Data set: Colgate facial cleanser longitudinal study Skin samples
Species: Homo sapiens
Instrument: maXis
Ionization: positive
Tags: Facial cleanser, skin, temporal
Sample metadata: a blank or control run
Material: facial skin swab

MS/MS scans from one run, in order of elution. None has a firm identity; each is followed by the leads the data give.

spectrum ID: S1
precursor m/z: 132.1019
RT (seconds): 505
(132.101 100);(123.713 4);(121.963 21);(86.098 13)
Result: Best ion formula, uncertain: C6H14NO2+. This scan alone may not settle the call.

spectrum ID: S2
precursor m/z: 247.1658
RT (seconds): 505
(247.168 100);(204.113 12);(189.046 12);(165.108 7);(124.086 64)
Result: Ion formula C12H19N6+; adduct and structure open. This scan alone may not settle the call.
Peak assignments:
- m/z 124.086 C6H10N3+ (C6H9N3 lost)
- m/z 247.168 C12H19N6+ (precursor)

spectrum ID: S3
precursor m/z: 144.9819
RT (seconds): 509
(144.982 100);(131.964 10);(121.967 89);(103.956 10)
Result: Best ion formula, uncertain: C5H2N2NaS+. This scan alone may not settle the call. Much of the strong signal is not assigned to this ion.

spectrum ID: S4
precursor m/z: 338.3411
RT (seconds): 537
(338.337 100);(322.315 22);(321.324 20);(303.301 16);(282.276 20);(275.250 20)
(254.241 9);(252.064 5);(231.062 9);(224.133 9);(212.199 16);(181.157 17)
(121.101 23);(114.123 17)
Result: Small ions: 121.101 C9H13+.

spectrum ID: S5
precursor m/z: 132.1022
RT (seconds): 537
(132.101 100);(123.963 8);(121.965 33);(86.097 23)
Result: Ion C6H14NO2+, likely [M+H]+ of C6H13NO2; structure open.

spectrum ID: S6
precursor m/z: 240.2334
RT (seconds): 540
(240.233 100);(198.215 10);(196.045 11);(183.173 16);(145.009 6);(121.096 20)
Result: Best ion formula, uncertain: C15H30NO+. This scan alone may not settle the call.

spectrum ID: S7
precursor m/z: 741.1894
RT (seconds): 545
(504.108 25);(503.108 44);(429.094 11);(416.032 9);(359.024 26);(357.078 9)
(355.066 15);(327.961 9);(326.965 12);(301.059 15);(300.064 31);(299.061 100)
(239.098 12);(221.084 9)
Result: Reads as siloxane background ion.

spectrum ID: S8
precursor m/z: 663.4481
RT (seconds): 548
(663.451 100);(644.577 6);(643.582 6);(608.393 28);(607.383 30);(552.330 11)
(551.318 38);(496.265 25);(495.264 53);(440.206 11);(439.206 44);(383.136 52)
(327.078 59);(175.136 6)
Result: Ion formula C42H64O4P+; adduct and structure open. This scan alone may not settle the call.
